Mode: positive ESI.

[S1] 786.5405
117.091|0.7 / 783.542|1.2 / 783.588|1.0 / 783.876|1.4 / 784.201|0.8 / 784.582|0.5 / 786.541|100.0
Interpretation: Tentative composition C44H78NNaO7P+. This ion alone may not settle the call. Observed at 578 s.

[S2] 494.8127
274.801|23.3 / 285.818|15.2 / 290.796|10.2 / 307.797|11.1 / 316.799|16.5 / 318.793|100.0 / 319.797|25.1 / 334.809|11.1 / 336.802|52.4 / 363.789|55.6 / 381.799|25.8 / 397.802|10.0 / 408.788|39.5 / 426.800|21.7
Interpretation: Likely inorganic or metal-containing ion. Confidence 0.80. Observed at 663 s.

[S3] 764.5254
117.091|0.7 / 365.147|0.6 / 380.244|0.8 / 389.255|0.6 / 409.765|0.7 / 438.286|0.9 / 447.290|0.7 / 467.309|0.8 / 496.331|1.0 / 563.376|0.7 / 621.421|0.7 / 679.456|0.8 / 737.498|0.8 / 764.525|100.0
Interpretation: Tentative composition C43H75NO8P+. This scan alone may not settle the call. Confidence 0.72. Observed at 668 s.
Peaks: 117.091 C6H13O2+; 380.244 C21H34NO5+; 447.290 C23H44O6P+; 467.309 C23H48O7P+; 563.376 C29H56O8P+; 764.525 C43H75NO8P+ (precursor)

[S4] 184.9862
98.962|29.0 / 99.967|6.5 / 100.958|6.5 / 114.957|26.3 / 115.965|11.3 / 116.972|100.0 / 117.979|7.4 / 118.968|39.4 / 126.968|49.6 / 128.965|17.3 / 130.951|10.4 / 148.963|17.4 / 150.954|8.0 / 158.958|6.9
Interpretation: Likely inorganic or metal-containing ion. Confidence 0.80. Observed at 660 s.

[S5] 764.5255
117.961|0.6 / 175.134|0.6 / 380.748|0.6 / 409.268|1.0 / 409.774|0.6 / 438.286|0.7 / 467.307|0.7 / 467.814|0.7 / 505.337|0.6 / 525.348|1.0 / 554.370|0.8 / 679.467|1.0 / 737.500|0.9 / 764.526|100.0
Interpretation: Tentative composition C43H75NO8P+. This scan alone may not settle the call. Observed at 669 s.

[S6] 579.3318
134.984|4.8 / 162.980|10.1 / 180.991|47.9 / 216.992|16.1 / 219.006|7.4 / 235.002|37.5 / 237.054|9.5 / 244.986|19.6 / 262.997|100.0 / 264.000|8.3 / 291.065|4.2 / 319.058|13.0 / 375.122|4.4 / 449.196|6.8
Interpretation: Tentative composition C28H52O10P+. This scan alone may not settle the call. Observed at 493 s.

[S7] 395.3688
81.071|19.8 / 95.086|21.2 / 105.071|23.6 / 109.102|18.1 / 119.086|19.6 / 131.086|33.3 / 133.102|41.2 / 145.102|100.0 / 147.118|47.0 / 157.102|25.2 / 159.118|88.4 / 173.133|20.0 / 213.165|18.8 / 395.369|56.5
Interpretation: Tentative composition C29H47+. Class: Steroids and steroid derivatives. Confidence 0.88. Observed at 553 s.
Ranked candidates: Ikshusterol, CCC(CCC(C)C1CCC2C3C(O)C=C4CC(O)CCC4(C)C3CCC12C)C(C)C as [M+H-2H2O]+ (0.19); Stigmast-4-ene-3,6-diol, CCC(CCC(C)C1CCC2C3CC(O)C4=CC(O)CCC4(C)C3CCC12C)C(C)C as [M+H-2H2O]+ (0.04); CCC(CCC(C)C1CCC2C3C=CC4=CC=CCC4(C)C3CCC12C)C(C)C as [M+H]+ (0.04); other (0.73)
Peaks: 81.071 C6H9+; 95.086 C7H11+; 105.071 C8H9+; 109.102 C8H13+; 119.086 C9H11+; 131.086 C10H11+; 133.102 C10H13+; 145.102 C11H13+; 147.118 C11H15+; 157.102 C12H13+; 159.118 C12H15+; 173.133 C13H17+; 213.165 C16H21+; 395.369 C29H47+ (precursor)

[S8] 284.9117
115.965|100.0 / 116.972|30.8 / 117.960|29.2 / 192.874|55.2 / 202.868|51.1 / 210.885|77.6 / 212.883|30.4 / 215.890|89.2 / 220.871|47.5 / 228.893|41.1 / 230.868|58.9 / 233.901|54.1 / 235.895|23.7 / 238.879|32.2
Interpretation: Likely inorganic or metal-containing ion. Confidence 0.80. Observed at 661 s.

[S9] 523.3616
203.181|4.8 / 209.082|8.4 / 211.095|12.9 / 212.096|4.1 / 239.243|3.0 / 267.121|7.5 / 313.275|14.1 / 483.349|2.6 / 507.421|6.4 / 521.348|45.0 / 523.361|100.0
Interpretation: Tentative composition C28H52NaO7+. Observed at 512 s.

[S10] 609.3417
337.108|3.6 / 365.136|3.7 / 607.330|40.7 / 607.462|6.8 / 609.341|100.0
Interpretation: Tentative composition C34H50NaO8+. This scan alone may not settle the call. Observed at 601 s.

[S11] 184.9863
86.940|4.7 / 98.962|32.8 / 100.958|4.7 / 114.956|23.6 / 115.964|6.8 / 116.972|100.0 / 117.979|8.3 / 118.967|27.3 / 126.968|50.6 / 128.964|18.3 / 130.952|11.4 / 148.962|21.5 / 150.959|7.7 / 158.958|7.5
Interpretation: Likely inorganic or metal-containing ion. Confidence 0.80. Observed at 663 s.

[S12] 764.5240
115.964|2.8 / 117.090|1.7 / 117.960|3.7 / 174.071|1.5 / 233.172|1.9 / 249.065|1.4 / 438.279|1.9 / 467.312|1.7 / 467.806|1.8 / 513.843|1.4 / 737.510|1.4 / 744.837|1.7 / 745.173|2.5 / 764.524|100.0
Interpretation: Tentative composition C43H75NO8P+. This scan alone may not settle the call. Observed at 653 s.

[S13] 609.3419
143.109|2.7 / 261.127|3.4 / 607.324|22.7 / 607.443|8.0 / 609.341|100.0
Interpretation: Tentative composition C34H50NaO8+. Observed at 539 s.

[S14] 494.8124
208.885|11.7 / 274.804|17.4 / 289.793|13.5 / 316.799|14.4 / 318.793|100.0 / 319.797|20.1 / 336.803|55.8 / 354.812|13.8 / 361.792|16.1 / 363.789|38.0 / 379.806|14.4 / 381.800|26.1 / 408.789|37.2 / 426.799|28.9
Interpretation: Likely inorganic or metal-containing ion. Confidence 0.80. Observed at 630 s.

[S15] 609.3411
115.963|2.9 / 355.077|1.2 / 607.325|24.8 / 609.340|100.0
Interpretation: Tentative composition C34H50NaO8+. Observed at 672 s.

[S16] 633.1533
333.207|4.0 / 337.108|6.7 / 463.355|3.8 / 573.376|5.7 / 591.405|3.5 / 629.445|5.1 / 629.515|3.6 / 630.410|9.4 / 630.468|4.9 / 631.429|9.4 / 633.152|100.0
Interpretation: Likely siloxane background ion. This scan alone may not settle the call. Confidence 0.93. Observed at 543 s.

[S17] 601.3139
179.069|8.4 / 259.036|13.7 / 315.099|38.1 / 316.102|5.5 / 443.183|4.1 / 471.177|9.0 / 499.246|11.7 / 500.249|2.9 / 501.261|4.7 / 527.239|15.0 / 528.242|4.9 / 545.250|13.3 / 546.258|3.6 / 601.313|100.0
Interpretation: Likely formula C28H51O10P ([M+Na]+, ion C28H51NaO10P+). This scan alone may not settle the call. Confidence 0.76. Observed at 491 s.
Peaks: 443.183 C19H33NaO8P+; 471.177 C20H33NaO9P+; 527.239 C24H41NaO9P+; 545.250 C24H43NaO10P+; 601.313 C28H51NaO10P+ (precursor)

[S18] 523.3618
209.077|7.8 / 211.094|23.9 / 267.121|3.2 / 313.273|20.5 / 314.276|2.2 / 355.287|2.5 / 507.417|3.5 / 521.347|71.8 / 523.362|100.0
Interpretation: Tentative composition C28H52NaO7+. Observed at 510 s.

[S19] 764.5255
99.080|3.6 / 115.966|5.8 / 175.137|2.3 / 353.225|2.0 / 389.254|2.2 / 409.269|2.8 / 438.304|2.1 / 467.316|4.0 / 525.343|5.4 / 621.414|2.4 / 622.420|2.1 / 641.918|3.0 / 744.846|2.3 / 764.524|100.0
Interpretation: Tentative composition C43H75NO8P+. Observed at 652 s.
Peaks: 99.080 C6H11O+; 622.420 C35H61NO6P+; 764.524 C43H75NO8P+ (precursor)

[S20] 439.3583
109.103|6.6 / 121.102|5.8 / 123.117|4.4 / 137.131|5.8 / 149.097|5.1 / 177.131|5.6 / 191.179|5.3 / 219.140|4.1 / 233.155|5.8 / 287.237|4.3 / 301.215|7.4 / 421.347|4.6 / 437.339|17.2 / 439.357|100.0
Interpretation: Likely formula C30H46O2 ([M+H]+, ion C30H47O2+). Confidence 0.98. Observed at 543 s.
Peaks: 109.103 C8H13+; 121.102 C9H13+; 123.117 C9H15+; 137.131 C10H17+; 149.097 C10H13O+; 191.179 C14H23+; 219.140 C14H19O2+; 233.155 C15H21O2+; 287.237 C20H31O+; 301.215 C20H29O2+; 421.347 C30H45O+; 439.357 C30H47O2+ (precursor)

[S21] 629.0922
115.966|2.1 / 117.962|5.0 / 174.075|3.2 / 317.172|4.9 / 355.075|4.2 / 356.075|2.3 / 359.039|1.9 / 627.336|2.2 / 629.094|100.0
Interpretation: Likely siloxane background ion. This scan alone may not settle the call. Confidence 0.90. Observed at 642 s.

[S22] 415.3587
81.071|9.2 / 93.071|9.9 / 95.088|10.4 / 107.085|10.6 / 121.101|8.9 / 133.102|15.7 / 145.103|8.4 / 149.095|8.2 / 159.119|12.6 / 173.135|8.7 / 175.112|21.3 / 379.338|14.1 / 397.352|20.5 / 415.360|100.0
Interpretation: Likely formula C28H46O2 ([M+H]+, ion C28H47O2+). Class: Steroids and steroid derivatives. Confidence 0.84. Observed at 548 s.
Ranked candidates for C28H46O2 [M+H]+: 7-Ketocampesterol, CC(C)C(C)CCC(C)C1CCC2C3C(=O)C=C4CC(O)CCC4(C)C3CCC12C (0.07); CC(CCCC(C)(C)C)C1CCC2C3C(=O)C=C4CC(O)CCC4(C)C3CCC12C (0.06); CCC(CCCC1CCC2C3C(=O)C=C4CC(O)CCC4(C)C3CCC12C)C(C)C (0.05); other (0.82)
Peaks: 81.071 C6H9+; 93.071 C7H9+; 107.085 C8H11+; 121.101 C9H13+; 133.102 C10H13+; 145.103 C11H13+; 149.095 C10H13O+; 175.112 C12H15O+; 379.338 C28H43+; 415.360 C28H47O2+ (precursor)

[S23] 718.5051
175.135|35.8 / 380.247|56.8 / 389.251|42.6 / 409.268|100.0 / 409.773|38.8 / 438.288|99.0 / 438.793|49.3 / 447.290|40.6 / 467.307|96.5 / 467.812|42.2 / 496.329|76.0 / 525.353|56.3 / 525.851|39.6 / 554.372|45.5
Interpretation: Tentative formulas, best first: C38H73NO9P+, score 0.13. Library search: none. Observed at 581 s.

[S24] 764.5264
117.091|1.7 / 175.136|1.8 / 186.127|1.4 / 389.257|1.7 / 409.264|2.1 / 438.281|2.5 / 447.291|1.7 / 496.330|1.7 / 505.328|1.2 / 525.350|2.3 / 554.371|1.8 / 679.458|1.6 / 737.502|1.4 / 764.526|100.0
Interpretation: Tentative composition C43H75NO8P+. Observed at 660 s.
Peaks: 117.091 C6H13O2+; 186.127 C13H16N+; 505.328 C26H50O7P+; 525.350 C26H54O8P+; 764.526 C43H75NO8P+ (precursor)

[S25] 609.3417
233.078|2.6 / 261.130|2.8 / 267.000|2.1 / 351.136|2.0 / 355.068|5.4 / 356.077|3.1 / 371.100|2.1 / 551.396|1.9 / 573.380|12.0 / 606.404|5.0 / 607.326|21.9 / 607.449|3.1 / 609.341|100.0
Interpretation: Likely siloxane background ion. This scan alone may not settle the call. Confidence 0.93. Observed at 544 s.

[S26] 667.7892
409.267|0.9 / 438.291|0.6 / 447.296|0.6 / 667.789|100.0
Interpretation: Likely inorganic or metal-containing ion. This scan alone may not settle the call. Confidence 0.75. Observed at 678 s.

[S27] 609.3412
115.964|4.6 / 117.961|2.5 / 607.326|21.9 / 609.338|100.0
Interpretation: Tentative composition C34H50NaO8+. This scan alone may not settle the call. Observed at 667 s.

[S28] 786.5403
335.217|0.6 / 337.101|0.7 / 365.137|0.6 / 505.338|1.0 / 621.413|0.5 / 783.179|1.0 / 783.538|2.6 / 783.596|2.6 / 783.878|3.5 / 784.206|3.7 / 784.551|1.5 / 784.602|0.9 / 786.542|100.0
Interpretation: Tentative composition C44H78NNaO7P+. This ion alone may not settle the call. Observed at 575 s.

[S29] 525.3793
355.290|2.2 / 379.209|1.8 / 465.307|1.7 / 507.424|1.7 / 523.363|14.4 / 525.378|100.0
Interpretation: Tentative composition C30H53O7+. Observed at 493 s.

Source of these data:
Organism: Homo sapiens
Instrument: maXis
Preparation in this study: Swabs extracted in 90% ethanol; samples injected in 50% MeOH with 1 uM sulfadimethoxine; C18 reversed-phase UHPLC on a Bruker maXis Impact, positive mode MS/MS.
This injection: material: rectal swab; clinical group: pregnant; method: C18 RP-UHPLC, positive, Bruker maXis Impact; treatment: before probiotic supplement
Project: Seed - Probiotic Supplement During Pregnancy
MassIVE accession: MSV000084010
